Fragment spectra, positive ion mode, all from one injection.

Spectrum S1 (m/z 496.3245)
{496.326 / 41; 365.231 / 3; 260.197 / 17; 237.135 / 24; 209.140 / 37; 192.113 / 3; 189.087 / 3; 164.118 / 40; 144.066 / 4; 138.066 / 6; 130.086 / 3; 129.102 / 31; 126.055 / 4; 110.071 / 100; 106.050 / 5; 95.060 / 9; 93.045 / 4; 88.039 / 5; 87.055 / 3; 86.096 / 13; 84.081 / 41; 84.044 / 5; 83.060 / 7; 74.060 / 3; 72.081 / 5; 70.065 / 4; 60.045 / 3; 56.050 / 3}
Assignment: Likely formula C23H41N7O5 ([M+H]+, ion C23H42N7O5+). Class: Polypeptides. (p = 0.82). RT 2.8 min.
Fragment ions: 72.081: C4H10N+; 83.060: C4H7N2+; 84.044: C4H6NO+; 84.081: C5H10N+; 86.096: C5H12N+; 88.039: C3H6NO2+; 93.045: C5H5N2+; 95.060: C5H7N2+; 106.050: C3H8NO3+; 110.071: C5H8N3+; 129.102: C6H13N2O+; 138.066: C6H8N3O+; 164.118: C9H14N3+; 209.140: C10H17N4O+; 237.135: C11H17N4O2+; 260.197: C12H26N3O3+; 496.326: C23H42N7O5+ precursor

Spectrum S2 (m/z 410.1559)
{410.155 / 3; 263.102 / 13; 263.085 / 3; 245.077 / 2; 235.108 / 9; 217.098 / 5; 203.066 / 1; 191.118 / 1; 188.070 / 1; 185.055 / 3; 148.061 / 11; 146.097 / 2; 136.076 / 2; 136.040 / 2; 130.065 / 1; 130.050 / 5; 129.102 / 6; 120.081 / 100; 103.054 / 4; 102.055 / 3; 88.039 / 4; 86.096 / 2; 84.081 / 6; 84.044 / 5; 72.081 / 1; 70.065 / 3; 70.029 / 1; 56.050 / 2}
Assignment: [M+H]+ of C18H23N3O8; probably Phe-Asp-Glu, NC(Cc1ccccc1)C(=O)NC(CC(=O)O)C(=O)NC(CCC(=O)O)C(=O)O or a near isomer. Class: Polypeptides. (p = 0.74). RT 2.9 min.
Fragment ions: 84.044: C4H6NO+; 84.081: C5H10N+; 88.039: C3H6NO2+; 103.054: C8H7+; 120.081: C8H10N+; 129.102: C6H13N2O+; 130.050: C5H8NO3+; 148.061: C5H10NO4+; 217.098: C12H13N2O2+; 235.108: C12H15N2O3+; 263.102: C13H15N2O4+; 410.155: C18H24N3O8+ precursor
Possible structures for C18H23N3O8 [M+H]+ (probability): Phe-Asp-Glu, NC(Cc1ccccc1)C(=O)NC(CC(=O)O)C(=O)NC(CCC(=O)O)C(=O)O, p=0.74; something else, p=0.26

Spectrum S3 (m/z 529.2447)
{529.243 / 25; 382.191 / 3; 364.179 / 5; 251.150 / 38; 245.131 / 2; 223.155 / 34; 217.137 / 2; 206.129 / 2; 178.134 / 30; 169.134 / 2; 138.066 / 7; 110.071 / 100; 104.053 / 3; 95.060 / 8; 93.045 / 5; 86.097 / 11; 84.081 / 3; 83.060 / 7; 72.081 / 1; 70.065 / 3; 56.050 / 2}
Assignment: Low-mass fragments fit 138.066 C6H8N3O+, 110.071 C5H8N3+, 95.060 C5H7N2+, 86.097 C5H12N+, 83.060 C4H7N2+. Commonly read as 110.071 (histidine immonium), though other structures fit. Formula candidates: C30H33N4O5+ (score 0.20, explains 92%). RT 2.9 min.

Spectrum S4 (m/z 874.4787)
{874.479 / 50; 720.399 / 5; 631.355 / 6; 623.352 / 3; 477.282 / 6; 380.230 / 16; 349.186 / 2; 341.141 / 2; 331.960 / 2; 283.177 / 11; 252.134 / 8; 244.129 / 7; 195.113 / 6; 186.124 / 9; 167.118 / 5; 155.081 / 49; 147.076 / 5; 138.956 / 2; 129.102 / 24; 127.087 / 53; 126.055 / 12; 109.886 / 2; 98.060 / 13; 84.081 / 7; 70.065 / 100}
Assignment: Likely formula C40H63N11O11 ([M+H]+, ion C40H64N11O11+). Class: Polypeptides. (p = 0.85). RT 2.9 min.
Fragment ions: 70.065: C4H8N+; 84.081: C5H10N+; 98.060: C5H8NO+; 126.055: C6H8NO2+; 127.087: C6H11N2O+; 129.102: C6H13N2O+; 147.076: C5H11N2O3+; 155.081: C7H11N2O2+; 167.118: C9H15N2O+; 186.124: C8H16N3O2+; 195.113: C10H15N2O2+; 244.129: C10H18N3O4+; 252.134: C12H18N3O3+; 283.177: C13H23N4O3+; 874.479: C40H64N11O11+ precursor
Possible structures for C40H63N11O11 [M+H]+ (probability): NCCCCC(NC(=O)CNC(=O)C1CCCN1C(=O)C1CCCN1C(=O)C1CCCN1C(=O)C1CCCN1C(=O)CN)C(=O)N1CCCC1C(=O)NC(CCC(N)=O)C(=O)O (in silico), p=0.14; something else, p=0.86

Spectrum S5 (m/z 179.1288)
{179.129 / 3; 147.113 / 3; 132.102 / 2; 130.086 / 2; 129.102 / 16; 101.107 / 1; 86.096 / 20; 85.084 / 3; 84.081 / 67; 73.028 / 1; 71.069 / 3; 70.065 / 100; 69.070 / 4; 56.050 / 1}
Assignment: Formula candidates: C9H15N4+ (score 0.70, explains 67%). If C9H15N4+: assigned ions: 86.096 C5H12N+, 84.081 C5H10N+, 70.065 C4H8N+. RT 2.9 min.

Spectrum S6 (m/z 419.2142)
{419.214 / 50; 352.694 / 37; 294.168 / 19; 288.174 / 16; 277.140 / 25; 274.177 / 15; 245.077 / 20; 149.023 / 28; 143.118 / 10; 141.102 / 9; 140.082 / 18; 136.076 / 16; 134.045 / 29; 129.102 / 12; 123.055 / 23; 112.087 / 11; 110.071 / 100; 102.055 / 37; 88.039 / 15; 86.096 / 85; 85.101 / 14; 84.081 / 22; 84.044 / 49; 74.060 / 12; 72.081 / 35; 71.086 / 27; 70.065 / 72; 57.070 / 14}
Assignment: Likely formula C17H30N4O8 ([M+H]+, ion C17H31N4O8+). Class: Polypeptides. This scan alone may not settle the call. (p = 0.92). RT 2.9 min.
Fragment ions: 57.070: C4H9+; 70.065: C4H8N+; 71.086: C5H11+; 72.081: C4H10N+; 74.060: C3H8NO+; 84.044: C4H6NO+; 84.081: C5H10N+; 85.101: C6H13+; 86.096: C5H12N+; 88.039: C3H6NO2+; 102.055: C4H8NO2+; 110.071: C5H8N3+; 112.087: C5H10N3+; 123.055: C6H7N2O+; 129.102: C6H13N2O+; 134.045: C4H8NO4+; 136.076: C8H10NO+; 140.082: C6H10N3O+; 141.102: C7H13N2O+; 143.118: C7H15N2O+; 149.023: C8H5O3+; 245.077: C9H13N2O6+; 274.177: C12H24N3O4+; 277.140: C11H21N2O6+; 419.214: C17H31N4O8+ precursor

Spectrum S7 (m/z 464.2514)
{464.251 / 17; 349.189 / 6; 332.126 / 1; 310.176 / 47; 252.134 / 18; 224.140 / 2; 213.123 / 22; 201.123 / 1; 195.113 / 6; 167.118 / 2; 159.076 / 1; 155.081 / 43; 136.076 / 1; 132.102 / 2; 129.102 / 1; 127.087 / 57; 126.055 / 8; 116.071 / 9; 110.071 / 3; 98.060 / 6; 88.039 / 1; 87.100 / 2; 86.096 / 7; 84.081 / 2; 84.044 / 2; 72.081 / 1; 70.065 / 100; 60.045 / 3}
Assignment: [M+H]+ of C22H33N5O6; probably NCC(=O)N1CCCC1C(=O)N1CCCC1C(=O)N1CCCC1C(=O)N1CCCC1C(=O)O or a near isomer. Class: Polypeptides. (p = 0.74). RT 3.0 min.
Fragment ions: 70.065: C4H8N+; 86.096: C5H12N+; 98.060: C5H8NO+; 116.071: C5H10NO2+; 126.055: C6H8NO2+; 127.087: C6H11N2O+; 155.081: C7H11N2O2+; 195.113: C10H15N2O2+; 213.123: C10H17N2O3+; 252.134: C12H18N3O3+; 310.176: C15H24N3O4+; 464.251: C22H34N5O6+ precursor
Possible structures for C22H33N5O6 [M+H]+ (probability): NCC(=O)N1CCCC1C(=O)N1CCCC1C(=O)N1CCCC1C(=O)N1CCCC1C(=O)O, p=0.74; something else, p=0.26

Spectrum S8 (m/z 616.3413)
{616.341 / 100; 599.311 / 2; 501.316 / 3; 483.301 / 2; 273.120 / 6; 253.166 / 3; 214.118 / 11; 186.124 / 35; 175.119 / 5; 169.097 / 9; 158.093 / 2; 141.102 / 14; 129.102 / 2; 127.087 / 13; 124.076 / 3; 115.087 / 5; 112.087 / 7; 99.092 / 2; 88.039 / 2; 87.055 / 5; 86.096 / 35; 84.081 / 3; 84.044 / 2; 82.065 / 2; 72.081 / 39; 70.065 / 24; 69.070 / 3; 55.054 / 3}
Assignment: Low-mass fragments fit 169.097 C8H13N2O2+, 158.093 C6H12N3O2+, 141.102 C7H13N2O+, 129.102 C6H13N2O+, 127.087 C6H11N2O+, 124.076 C7H10NO+, 115.087 C5H11N2O+, 112.087 C5H10N3+, 99.092 C5H11N2+, 87.055 C3H7N2O+, 86.096 C5H12N+, 84.081 C5H10N+, 82.065 C5H8N+, 72.081 C4H10N+, 70.065 C4H8N+, 69.070 C5H9+, 55.054 C4H7+. Commonly read as 86.096 (leucine or isoleucine immonium), 70.065 (proline immonium), though other structures fit. RT 3.0 min.

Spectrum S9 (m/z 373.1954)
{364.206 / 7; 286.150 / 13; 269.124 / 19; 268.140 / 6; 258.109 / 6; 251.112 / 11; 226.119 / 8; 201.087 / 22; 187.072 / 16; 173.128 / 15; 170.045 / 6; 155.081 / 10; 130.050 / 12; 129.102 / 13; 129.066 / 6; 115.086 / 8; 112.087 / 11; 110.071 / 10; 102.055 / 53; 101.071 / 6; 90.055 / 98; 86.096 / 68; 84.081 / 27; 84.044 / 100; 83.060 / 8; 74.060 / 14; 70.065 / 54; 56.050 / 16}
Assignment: Low-mass fragments fit 173.128 C8H17N2O2+, 170.045 C7H8NO4+, 155.081 C7H11N2O2+, 130.050 C5H8NO3+, 129.102 C6H13N2O+, 129.066 C5H9N2O2+, 115.086 C5H11N2O+, 112.087 C5H10N3+, 110.071 C5H8N3+, 102.055 C4H8NO2+, 101.071 C4H9N2O+, 90.055 C3H8NO2+, 86.096 C5H12N+, 84.081 C5H10N+, 84.044 C4H6NO+, 83.060 C4H7N2+, 74.060 C3H8NO+, 70.065 C4H8N+, 56.050 C3H6N+. Commonly read as 86.096 (leucine or isoleucine immonium), 84.081 (lysine or pipecolate immonium), 84.044 (glutamate or glutamine fragment), though other structures fit. RT 3.0 min.

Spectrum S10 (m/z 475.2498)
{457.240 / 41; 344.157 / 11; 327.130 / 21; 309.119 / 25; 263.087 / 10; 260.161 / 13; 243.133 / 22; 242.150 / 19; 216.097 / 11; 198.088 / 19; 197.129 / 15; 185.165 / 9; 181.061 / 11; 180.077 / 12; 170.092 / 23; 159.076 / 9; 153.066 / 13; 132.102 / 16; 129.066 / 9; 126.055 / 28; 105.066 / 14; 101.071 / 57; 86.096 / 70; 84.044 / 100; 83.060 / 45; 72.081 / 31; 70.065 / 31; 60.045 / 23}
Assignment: Losses from the precursor: H2O to 457.240. Low-mass fragments fit 170.092 C7H12N3O2+, 159.076 C6H11N2O3+, 153.066 C7H9N2O2+, 132.102 C6H14NO2+, 129.066 C5H9N2O2+, 126.055 C6H8NO2+, 105.066 C3H9N2O2+, 101.071 C4H9N2O+, 86.096 C5H12N+, 84.044 C4H6NO+, 83.060 C4H7N2+, 72.081 C4H10N+, 70.065 C4H8N+, 60.045 C2H6NO+. Commonly read as 86.096 (leucine or isoleucine immonium), 84.044 (glutamate or glutamine fragment), 70.065 (proline immonium), though other structures fit. Formula candidates: C19H35N6O8+ (score 0.13, explains 95%). RT 3.0 min.

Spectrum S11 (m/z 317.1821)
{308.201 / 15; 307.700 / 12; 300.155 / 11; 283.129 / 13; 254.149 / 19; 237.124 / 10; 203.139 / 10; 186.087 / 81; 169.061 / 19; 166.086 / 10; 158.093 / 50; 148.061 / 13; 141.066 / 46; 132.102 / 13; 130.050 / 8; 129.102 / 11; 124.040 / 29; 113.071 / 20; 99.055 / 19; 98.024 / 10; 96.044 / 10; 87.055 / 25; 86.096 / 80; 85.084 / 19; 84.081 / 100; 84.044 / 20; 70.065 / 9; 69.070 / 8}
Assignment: [M+H]+ of C13H24N4O5; a weak lead is Asn-Ala-Ile, CCC(C)C(NC(=O)C(C)NC(=O)C(N)CC(N)=O)C(=O)O or something close to it. (p = 0.51). RT 3.0 min.
Fragment ions: 69.070: C5H9+; 70.065: C4H8N+; 84.044: C4H6NO+; 84.081: C5H10N+; 86.096: C5H12N+; 87.055: C3H7N2O+; 96.044: C5H6NO+; 98.024: C4H4NO2+; 99.055: C4H7N2O+; 113.071: C5H9N2O+; 124.040: C6H6NO2+; 129.102: C6H13N2O+; 130.050: C5H8NO3+; 132.102: C6H14NO2+; 141.066: C6H9N2O2+; 148.061: C5H10NO4+; 158.093: C6H12N3O2+; 166.086: C9H12NO2+; 169.061: C7H9N2O3+; 186.087: C7H12N3O3+; 203.139: C9H19N2O3+; 237.124: C12H17N2O3+ (loss of CH8N2O2); 254.149: C12H20N3O3+ (loss of CH5NO2); 300.155: C13H22N3O5+ (loss of NH3)
Possible structures for C13H24N4O5 [M+H]+ (probability): Asn-Ala-Ile, CCC(C)C(NC(=O)C(C)NC(=O)C(N)CC(N)=O)C(=O)O, p=0.40; Asn-Ala-Leu, CC(C)CC(NC(=O)C(C)NC(=O)C(N)CC(N)=O)C(=O)O, p=0.09; something else, p=0.51

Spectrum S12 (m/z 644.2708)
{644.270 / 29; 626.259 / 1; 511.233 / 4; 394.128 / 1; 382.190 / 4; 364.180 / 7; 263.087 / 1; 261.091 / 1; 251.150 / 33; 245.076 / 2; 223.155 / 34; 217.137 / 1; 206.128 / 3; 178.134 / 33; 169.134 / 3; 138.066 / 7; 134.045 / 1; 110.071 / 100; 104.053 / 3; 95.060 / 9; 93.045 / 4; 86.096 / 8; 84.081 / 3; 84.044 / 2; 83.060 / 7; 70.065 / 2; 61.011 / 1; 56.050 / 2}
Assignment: Low-mass fragments fit 138.066 C6H8N3O+, 110.071 C5H8N3+, 95.060 C5H7N2+, 86.096 C5H12N+, 83.060 C4H7N2+. Commonly read as 110.071 (histidine immonium), though other structures fit. RT 3.0 min.

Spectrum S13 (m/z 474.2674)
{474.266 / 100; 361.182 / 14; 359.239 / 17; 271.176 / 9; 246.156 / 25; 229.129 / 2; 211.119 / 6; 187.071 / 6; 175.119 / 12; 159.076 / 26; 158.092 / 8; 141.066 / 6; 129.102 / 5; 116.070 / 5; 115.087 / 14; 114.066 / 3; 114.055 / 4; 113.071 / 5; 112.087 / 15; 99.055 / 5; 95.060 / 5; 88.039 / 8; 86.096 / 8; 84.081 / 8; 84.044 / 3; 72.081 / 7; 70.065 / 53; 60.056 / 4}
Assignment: Low-mass fragments fit 159.076 C6H11N2O3+, 158.092 C6H12N3O2+, 141.066 C6H9N2O2+, 129.102 C6H13N2O+, 116.070 C5H10NO2+, 115.087 C5H11N2O+, 114.055 C5H8NO2+, 113.071 C5H9N2O+, 112.087 C5H10N3+, 99.055 C4H7N2O+, 95.060 C5H7N2+, 88.039 C3H6NO2+, 86.096 C5H12N+, 84.081 C5H10N+, 72.081 C4H10N+, 70.065 C4H8N+. Commonly read as 86.096 (leucine or isoleucine immonium), 84.081 (lysine or pipecolate immonium), 70.065 (proline immonium), though other structures fit. RT 3.0 min.

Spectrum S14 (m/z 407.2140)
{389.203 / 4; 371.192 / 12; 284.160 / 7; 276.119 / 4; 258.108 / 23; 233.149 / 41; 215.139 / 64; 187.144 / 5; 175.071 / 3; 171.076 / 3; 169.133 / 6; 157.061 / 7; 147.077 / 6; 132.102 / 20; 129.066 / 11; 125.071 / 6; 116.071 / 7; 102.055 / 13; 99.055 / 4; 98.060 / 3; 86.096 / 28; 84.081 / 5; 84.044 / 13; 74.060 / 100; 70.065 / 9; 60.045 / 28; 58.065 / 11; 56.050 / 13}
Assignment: [M+H]+ of C16H30N4O8; a weak lead is CC(C)CC(NC(=O)C(NC(=O)C(CO)NC(=O)C(N)CO)C(C)O)C(=O)O or something close to it. (p = 0.52). RT 3.0 min.
Fragment ions: 56.050: C3H6N+; 58.065: C3H8N+; 60.045: C2H6NO+; 70.065: C4H8N+; 74.060: C3H8NO+; 84.044: C4H6NO+; 84.081: C5H10N+; 86.096: C5H12N+; 102.055: C4H8NO2+; 116.071: C5H10NO2+; 125.071: C6H9N2O+; 129.066: C5H9N2O2+; 132.102: C6H14NO2+; 147.077: C5H11N2O3+; 157.061: C6H9N2O3+; 169.133: C9H17N2O+; 187.144: C9H19N2O2+; 215.139: C10H19N2O3+; 233.149: C10H21N2O4+; 258.108: C10H16N3O5+; 276.119: C10H18N3O6+; 284.160: C13H22N3O4+; 371.192: C16H27N4O6+ (loss of 2 H2O)
Possible structures for C16H30N4O8 [M+H]+ (probability): CC(C)CC(NC(=O)C(NC(=O)C(CO)NC(=O)C(N)CO)C(C)O)C(=O)O, p=0.33; something else, p=0.67

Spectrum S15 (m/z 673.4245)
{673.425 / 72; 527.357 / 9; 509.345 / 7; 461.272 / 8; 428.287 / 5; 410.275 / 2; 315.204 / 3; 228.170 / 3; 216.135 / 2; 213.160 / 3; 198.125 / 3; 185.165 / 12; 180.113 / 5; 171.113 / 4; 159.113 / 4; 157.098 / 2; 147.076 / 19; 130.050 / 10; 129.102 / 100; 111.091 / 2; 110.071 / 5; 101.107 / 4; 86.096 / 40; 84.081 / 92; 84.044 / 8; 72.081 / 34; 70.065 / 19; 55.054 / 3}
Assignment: Likely formula C30H56N8O9 ([M+H]+, ion C30H57N8O9+). (p = 0.71). RT 3.0 min.
Fragment ions: 70.065: C4H8N+; 72.081: C4H10N+; 84.044: C4H6NO+; 84.081: C5H10N+; 86.096: C5H12N+; 110.071: C5H8N3+; 129.102: C6H13N2O+; 130.050: C5H8NO3+; 147.076: C5H11N2O3+; 171.113: C8H15N2O2+; 180.113: C9H14N3O+; 185.165: C10H21N2O+; 428.287: C20H38N5O5+; 461.272: C19H37N6O7+; 509.345: C25H45N6O5+; 673.425: C30H57N8O9+ precursor

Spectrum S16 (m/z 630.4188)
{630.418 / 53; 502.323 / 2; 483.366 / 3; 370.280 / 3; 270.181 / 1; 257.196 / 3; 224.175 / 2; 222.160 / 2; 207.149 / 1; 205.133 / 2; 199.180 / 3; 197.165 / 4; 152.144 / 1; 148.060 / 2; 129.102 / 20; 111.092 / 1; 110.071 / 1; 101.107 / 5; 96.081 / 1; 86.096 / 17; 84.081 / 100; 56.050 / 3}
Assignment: [M+H]+ of C29H55N7O8; a weak lead is CC(C)CC(N)C(=O)NC(CCCCN)C(=O)NC(CCC(=O)O)C(=O)NC(CCCCN)C(=O)NC(CC(C)C)C(=O)O or something close to it. Class: Carboxylic acids and derivatives. (p = 0.51). RT 3.1 min.
Fragment ions: 84.081: C5H10N+; 86.096: C5H12N+; 101.107: C5H13N2+; 129.102: C6H13N2O+; 630.418: C29H56N7O8+ precursor

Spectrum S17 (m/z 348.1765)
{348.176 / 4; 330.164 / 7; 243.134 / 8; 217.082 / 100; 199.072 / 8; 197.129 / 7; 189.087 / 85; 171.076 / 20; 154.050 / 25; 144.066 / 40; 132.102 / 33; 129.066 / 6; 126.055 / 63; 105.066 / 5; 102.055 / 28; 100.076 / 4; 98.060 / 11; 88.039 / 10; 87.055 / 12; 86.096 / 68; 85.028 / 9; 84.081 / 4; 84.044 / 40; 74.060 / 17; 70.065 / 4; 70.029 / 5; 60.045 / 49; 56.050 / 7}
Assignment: [M+H]+ of C14H25N3O7; a weak lead is Ser-Glu-Ile, CCC(C)C(NC(=O)C(CCC(=O)O)NC(=O)C(N)CO)C(=O)O or something close to it. Class: Carboxylic acids and derivatives. (p = 0.52). RT 3.1 min.
Fragment ions: 56.050: C3H6N+; 60.045: C2H6NO+; 70.029: C3H4NO+; 70.065: C4H8N+; 74.060: C3H8NO+; 84.044: C4H6NO+; 85.028: C4H5O2+; 86.096: C5H12N+; 87.055: C3H7N2O+; 88.039: C3H6NO2+; 98.060: C5H8NO+; 102.055: C4H8NO2+; 105.066: C3H9N2O2+; 126.055: C6H8NO2+; 129.066: C5H9N2O2+; 132.102: C6H14NO2+; 144.066: C6H10NO3+; 154.050: C7H8NO3+; 171.076: C7H11N2O3+; 189.087: C7H13N2O4+; 197.129: C10H17N2O2+; 199.072: C8H11N2O4+; 217.082: C8H13N2O5+; 243.134: C11H19N2O4+; 348.176: C14H26N3O7+ precursor
Possible structures for C14H25N3O7 [M+H]+ (probability): Ser-Glu-Leu, CC(C)CC(NC(=O)C(CCC(=O)O)NC(=O)C(N)CO)C(=O)O, p=0.24; Ser-Glu-Ile, CCC(C)C(NC(=O)C(CCC(=O)O)NC(=O)C(N)CO)C(=O)O, p=0.07; something else, p=0.69

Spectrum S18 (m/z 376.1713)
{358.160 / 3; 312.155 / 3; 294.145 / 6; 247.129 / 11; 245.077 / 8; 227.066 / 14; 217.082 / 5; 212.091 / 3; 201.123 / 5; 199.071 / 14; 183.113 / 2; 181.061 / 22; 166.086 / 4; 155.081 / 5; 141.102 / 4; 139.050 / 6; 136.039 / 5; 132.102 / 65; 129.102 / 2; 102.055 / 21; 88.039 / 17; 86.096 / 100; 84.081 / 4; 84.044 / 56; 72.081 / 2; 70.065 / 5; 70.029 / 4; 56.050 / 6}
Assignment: [M+H]+ of C15H25N3O8; a weak lead is Glu-Asp-Ile, CCC(C)C(NC(=O)C(CC(=O)O)NC(=O)C(N)CCC(=O)O)C(=O)O or something close to it. Class: Polypeptides. (p = 0.52). RT 3.1 min.
Fragment ions: 56.050: C3H6N+; 70.065: C4H8N+; 84.044: C4H6NO+; 86.096: C5H12N+; 88.039: C3H6NO2+; 102.055: C4H8NO2+; 132.102: C6H14NO2+; 136.039: C7H6NO2+; 139.050: C6H7N2O2+; 155.081: C7H11N2O2+; 181.061: C8H9N2O3+; 199.071: C8H11N2O4+; 201.123: C9H17N2O3+; 217.082: C8H13N2O5+; 227.066: C9H11N2O5+; 245.077: C9H13N2O6+; 247.129: C10H19N2O5+; 294.145: C14H20N3O4+ (loss of CH6O4)
Possible structures for C15H25N3O8 [M+H]+ (probability): Glu-Asp-Ile, CCC(C)C(NC(=O)C(CC(=O)O)NC(=O)C(N)CCC(=O)O)C(=O)O, p=0.28; Glu-Asp-Leu, CC(C)CC(NC(=O)C(CC(=O)O)NC(=O)C(N)CCC(=O)O)C(=O)O, p=0.05; something else, p=0.67

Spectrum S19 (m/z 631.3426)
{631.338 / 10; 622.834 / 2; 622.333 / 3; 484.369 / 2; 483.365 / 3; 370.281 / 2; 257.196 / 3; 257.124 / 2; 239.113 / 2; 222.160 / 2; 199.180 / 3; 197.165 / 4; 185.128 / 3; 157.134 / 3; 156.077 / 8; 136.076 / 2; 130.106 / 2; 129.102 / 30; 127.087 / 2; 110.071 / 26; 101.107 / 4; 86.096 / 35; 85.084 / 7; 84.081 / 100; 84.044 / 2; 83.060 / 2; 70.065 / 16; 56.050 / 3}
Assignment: Low-mass fragments fit 156.077 C6H10N3O2+, 129.102 C6H13N2O+, 110.071 C5H8N3+, 86.096 C5H12N+, 84.081 C5H10N+, 70.065 C4H8N+. Commonly read as 110.071 (histidine immonium), 86.096 (leucine or isoleucine immonium), 84.081 (lysine or pipecolate immonium), though other structures fit. RT 3.1 min.

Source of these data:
Sample origin: Homo sapiens
Mass spectrometer: Q Exactive
Treatment: after Trikafta
Clinical group: cystic fibrosis
Title: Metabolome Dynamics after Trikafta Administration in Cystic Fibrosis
